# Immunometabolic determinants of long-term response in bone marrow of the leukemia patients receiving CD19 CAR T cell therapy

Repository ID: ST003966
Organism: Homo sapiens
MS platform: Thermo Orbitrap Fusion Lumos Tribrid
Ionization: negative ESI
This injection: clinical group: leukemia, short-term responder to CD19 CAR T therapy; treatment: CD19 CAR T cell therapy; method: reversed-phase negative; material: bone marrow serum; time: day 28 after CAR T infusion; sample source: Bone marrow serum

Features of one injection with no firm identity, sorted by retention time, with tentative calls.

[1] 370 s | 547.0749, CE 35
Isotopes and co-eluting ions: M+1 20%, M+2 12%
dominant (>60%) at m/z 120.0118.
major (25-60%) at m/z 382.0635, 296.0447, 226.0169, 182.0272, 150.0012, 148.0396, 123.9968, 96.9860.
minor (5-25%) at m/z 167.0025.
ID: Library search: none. No confident formula.

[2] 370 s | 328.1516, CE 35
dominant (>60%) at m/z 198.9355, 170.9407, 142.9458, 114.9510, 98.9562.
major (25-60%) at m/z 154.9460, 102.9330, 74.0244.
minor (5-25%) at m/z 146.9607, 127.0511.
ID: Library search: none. No confident formula. The spectrum may be mixed.

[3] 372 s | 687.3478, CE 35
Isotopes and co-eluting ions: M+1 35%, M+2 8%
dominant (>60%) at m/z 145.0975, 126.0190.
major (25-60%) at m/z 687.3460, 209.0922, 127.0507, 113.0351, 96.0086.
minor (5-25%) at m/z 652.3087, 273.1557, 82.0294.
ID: Tentative composition C32H47N8O9-.
Annotated peaks: 82.0294 C4H4NO- | 96.0086 C4H2NO2- | 113.0351 C4H5N2O2- | 126.0190 C5H4NO3- | 127.0507 C5H7N2O2- | 145.0975 C6H13N2O2- | 209.0922 C10H13N2O3- | 273.1557 C11H21N4O4- | 687.3460 precursor
Ranked candidates for C32H48N8O9 [M-H]-: CC(C)CC(NC(=O)C(N)CC(=O)O)C(=O)NC(Cc1c[nH]c2ccccc12)C(=O)NC(CCC(N)=O)C(=O)NC(CCCCN)C(=O)O 0.21 | other 0.79

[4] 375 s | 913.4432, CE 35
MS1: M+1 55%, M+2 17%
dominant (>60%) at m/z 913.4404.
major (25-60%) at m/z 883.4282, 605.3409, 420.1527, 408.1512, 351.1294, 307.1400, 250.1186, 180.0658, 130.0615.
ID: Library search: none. No confident formula. Mass differences fit CH2O to 883.4282.

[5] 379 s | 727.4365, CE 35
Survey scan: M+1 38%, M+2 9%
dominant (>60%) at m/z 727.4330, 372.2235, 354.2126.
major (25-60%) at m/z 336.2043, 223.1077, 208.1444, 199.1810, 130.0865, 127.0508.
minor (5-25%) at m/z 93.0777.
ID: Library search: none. No confident formula.

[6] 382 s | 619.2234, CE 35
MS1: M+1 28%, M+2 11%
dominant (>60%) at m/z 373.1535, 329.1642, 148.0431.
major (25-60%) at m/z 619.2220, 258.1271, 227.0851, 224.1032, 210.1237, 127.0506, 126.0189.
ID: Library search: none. No confident formula.

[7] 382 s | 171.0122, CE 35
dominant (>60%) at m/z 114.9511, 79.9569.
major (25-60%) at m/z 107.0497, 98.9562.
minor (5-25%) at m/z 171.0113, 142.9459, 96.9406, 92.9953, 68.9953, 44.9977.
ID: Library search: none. No confident formula. The spectrum may be mixed.

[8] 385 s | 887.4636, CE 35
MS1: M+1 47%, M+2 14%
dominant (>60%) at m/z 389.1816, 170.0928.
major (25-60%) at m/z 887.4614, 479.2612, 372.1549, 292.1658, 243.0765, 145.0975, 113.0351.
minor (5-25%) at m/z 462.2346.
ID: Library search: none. No confident formula.

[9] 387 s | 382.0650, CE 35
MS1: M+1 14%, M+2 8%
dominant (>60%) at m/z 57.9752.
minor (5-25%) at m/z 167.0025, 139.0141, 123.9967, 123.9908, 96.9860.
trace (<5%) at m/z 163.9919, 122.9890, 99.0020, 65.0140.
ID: C14H16N5O4S2-; most likely C14H17N5O4S2 as [M-H]-. No structure assigned.
Annotated peaks: 57.9752 CNS- | 96.9860 C3HN2S- | 123.9967 C4H2N3S- | 139.0141 C5H3N2O3- | 167.0025 C5H3N4OS-

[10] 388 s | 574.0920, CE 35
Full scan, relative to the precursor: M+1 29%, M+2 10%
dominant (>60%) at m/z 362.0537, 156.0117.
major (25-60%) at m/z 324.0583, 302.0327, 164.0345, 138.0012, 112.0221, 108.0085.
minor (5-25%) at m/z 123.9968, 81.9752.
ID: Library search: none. No confident formula.

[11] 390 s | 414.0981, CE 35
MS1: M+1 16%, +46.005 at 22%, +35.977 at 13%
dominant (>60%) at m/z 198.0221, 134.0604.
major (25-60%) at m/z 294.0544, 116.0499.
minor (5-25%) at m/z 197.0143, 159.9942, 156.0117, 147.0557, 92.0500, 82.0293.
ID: Tentatively Cc1cc(NS(=O)(=O)c2ccc(NC3OC(CO)C(O)C(O)C3O)cc2)no1 or a related isomer (C16H21N3O8S, [M-H]-).
Annotated peaks: 82.0293 C4H4NO- | 92.0500 C6H6N- | 116.0499 C8H6N- | 134.0604 C8H8NO- | 147.0557 C8H7N2O- | 156.0117 C6H6NO2S- | 198.0221 C8H8NO3S- | 294.0544 C12H12N3O4S-
Ranked candidates for C16H21N3O8S [M-H]-: Cc1cc(NS(=O)(=O)c2ccc(NC3OC(CO)C(O)C(O)C3O)cc2)no1 0.31 | other 0.69

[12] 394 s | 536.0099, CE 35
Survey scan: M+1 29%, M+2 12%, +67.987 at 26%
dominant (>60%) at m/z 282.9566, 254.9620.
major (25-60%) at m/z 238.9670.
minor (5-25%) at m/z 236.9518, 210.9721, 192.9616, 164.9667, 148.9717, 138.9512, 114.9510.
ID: Reads as inorganic or metal-containing ion.

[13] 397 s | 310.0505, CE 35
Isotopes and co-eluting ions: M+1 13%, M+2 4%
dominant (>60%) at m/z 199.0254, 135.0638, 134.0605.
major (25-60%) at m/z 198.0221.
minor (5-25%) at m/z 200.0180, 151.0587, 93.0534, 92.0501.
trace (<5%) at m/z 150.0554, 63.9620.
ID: Tentative composition C12H12N3O5S-.

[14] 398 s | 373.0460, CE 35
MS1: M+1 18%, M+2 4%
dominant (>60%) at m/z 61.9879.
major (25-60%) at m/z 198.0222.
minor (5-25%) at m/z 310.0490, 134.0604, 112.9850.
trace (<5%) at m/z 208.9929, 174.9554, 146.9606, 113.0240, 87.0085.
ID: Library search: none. Formula candidates: C12H13N4O8S-, score 0.86. Under C12H13N4O8S-: peaks explained: 198.0222 C8H8NO3S-, 134.0604 C8H8NO-, 87.0085 C3H3O3-.

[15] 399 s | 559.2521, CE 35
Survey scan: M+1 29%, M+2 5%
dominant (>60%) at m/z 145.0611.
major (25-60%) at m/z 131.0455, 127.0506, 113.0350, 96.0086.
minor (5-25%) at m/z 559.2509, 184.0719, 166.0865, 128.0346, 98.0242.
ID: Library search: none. No confident formula.

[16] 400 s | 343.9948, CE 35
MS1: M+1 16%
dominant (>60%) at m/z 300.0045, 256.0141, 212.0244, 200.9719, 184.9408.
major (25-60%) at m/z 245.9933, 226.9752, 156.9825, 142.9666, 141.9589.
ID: Reads as inorganic or metal-containing ion.

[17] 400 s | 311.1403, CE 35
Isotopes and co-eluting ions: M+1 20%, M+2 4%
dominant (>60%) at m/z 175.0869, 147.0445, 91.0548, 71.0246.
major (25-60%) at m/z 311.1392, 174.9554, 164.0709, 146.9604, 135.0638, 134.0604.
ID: Likely Phe-Phe, NC(Cc1ccccc1)C(=O)NC(Cc1ccccc1)C(=O)O or a close isomer (C18H20N2O3, [M-H]-).
Annotated peaks: 71.0246 C2H3N2O- | 91.0548 C7H7- | 134.0604 C8H8NO- | 147.0445 C9H7O2- | 164.0709 C9H10NO2- | 175.0869 C10H11N2O- | 311.1392 precursor
Ranked candidates for C18H20N2O3 [M-H]-: Phe-Phe, NC(Cc1ccccc1)C(=O)NC(Cc1ccccc1)C(=O)O 0.74 | other 0.26

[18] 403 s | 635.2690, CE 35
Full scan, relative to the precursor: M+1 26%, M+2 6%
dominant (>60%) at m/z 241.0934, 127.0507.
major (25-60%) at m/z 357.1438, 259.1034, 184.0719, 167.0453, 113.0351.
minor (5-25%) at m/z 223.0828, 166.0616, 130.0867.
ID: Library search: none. No confident formula.

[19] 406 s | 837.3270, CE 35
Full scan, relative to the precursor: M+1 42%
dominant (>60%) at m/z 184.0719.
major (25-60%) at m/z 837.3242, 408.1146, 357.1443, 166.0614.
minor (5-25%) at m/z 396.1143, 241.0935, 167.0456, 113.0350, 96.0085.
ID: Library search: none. No confident formula.

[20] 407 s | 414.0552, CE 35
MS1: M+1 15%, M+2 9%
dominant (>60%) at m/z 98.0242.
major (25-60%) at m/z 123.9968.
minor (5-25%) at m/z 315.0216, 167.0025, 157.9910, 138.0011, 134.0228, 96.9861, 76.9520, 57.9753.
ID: C14H16N5O6S2-; most likely C14H17N5O6S2 as [M-H]-. No structure assigned.
Annotated peaks: 57.9753 CNS- | 76.9520 CHS2- | 96.9861 C3HN2S- | 98.0242 C4H4NO2- | 123.9968 C4H2N3S- | 138.0011 C6H4NOS- | 157.9910 C5H4NO3S- | 167.0025 C5H3N4OS- | 315.0216 C10H11N4O4S2-

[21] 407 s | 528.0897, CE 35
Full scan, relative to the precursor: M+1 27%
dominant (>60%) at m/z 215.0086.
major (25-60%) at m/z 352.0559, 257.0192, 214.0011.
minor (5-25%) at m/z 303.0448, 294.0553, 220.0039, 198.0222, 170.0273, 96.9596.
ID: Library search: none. No confident formula. Mass differences fit C6H8O6 to 352.0559.

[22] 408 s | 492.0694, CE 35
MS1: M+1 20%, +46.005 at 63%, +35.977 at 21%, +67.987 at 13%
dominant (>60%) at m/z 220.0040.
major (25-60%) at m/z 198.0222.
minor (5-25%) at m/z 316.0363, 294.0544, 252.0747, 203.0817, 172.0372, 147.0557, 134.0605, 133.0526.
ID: C18H19N3NaO10S-; most likely C18H21N3O10S as [M+Na-2H]-. No structure assigned. Another ion of the same compound would help confirm this.
Annotated peaks: 133.0526 C8H7NO-• | 134.0605 C8H8NO- | 147.0557 C8H7N2O- | 172.0372 C8H7NNaO2- | 198.0222 C8H8NO3S- | 252.0747 C12H11N3NaO2- | 316.0363 C12H11N3NaO4S-

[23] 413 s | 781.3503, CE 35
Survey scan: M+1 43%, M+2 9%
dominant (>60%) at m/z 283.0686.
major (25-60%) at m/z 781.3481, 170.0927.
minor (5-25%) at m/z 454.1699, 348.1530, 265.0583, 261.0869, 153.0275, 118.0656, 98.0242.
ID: C35H50N8NaO11-; most likely C35H52N8O11 as [M+Na-2H]-. No structure assigned. Another ion of the same compound would help confirm this.
Annotated peaks: 98.0242 C4H4NO2- | 118.0656 C8H8N- | 170.0927 C7H12N3O2- | 261.0869 C13H13N2O4- | 781.3481 precursor

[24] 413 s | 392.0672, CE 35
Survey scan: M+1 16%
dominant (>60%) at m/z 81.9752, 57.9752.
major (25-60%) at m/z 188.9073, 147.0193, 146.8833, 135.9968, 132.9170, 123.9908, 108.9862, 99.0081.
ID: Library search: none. No confident formula.

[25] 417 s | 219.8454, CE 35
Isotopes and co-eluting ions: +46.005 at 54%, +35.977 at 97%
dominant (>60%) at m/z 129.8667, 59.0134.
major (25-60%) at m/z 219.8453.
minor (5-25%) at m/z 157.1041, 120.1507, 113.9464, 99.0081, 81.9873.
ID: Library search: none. No confident formula.

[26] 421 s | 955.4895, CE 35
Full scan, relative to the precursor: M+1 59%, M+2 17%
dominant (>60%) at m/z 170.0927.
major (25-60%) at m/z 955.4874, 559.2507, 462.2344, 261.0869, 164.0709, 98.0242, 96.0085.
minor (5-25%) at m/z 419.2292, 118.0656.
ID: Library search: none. No confident formula.

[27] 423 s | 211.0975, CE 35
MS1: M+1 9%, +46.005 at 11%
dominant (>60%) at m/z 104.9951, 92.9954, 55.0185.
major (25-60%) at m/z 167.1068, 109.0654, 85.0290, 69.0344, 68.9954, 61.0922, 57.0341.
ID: Tentative composition C11H15O4-. Some main peaks are unassigned, so the spectrum may be mixed.

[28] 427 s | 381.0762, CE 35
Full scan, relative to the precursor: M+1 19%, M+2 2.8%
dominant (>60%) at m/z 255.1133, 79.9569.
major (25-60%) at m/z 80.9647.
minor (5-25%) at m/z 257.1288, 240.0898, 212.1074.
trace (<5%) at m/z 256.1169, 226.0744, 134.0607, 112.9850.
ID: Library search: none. Formula candidates: C16H17N2O7S-, score 0.86. The first would be C16H18N2O7S as [M-H]-. Under C16H17N2O7S-: assigned ions: 257.1288 C15H17N2O2-, 255.1133 C15H15N2O2-, 212.1074 C14H14NO-, 80.9647 HO3S-.

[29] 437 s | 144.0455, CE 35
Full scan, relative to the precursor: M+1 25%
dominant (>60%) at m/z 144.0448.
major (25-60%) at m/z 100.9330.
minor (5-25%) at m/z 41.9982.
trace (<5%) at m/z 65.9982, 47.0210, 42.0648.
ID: C9H6NO-; most likely C9H7NO as [M-H]-. No structure assigned.

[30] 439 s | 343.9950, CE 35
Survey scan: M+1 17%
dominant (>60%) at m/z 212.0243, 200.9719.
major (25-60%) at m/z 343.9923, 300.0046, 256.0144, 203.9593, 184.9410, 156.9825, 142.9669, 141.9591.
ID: Reads as inorganic or metal-containing ion.

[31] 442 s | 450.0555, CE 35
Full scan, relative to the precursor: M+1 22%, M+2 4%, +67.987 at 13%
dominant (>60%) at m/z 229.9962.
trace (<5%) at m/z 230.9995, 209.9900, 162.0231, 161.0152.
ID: [M-H+HCOONa]- of C16H15F2N3O4S, probably Pantoprazole, COc1ccnc(CS(=O)c2nc3cc(OC(F)F)ccc3[nH]2)c1OC. Class: Benzimidazoles. Another ion of the same compound would help confirm this.

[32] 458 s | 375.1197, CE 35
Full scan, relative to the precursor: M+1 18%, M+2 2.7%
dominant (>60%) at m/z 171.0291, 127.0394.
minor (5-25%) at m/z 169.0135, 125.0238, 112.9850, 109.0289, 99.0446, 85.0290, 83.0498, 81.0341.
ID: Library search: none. No confident formula.

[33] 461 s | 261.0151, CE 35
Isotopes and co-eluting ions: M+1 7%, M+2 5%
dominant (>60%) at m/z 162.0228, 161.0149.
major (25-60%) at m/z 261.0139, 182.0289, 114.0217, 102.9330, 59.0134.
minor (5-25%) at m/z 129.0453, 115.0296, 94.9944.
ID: Tentatively 6-(difluoromethoxy)-2-methylsulfonyl-1H-benzimidazole, CS(=O)(=O)c1nc2ccc(OC(F)F)cc2[nH]1 or a related isomer (C9H8F2N2O3S, [M-H]-).
Annotated peaks: 59.0134 C2H3O2- | 94.9944 C2HF2O2- | 129.0453 C8H5N2- | 182.0289 C8H4F2N2O-• | 261.0139 precursor
Ranked candidates for C9H8F2N2O3S [M-H]-: 6-(difluoromethoxy)-2-methylsulfonyl-1H-benzimidazole, CS(=O)(=O)c1nc2ccc(OC(F)F)cc2[nH]1 0.36 | other 0.64

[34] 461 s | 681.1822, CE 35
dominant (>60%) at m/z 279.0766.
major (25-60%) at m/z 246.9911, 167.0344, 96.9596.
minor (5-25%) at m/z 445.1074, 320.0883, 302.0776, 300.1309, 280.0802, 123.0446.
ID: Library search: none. No confident formula. The spectrum may be mixed.
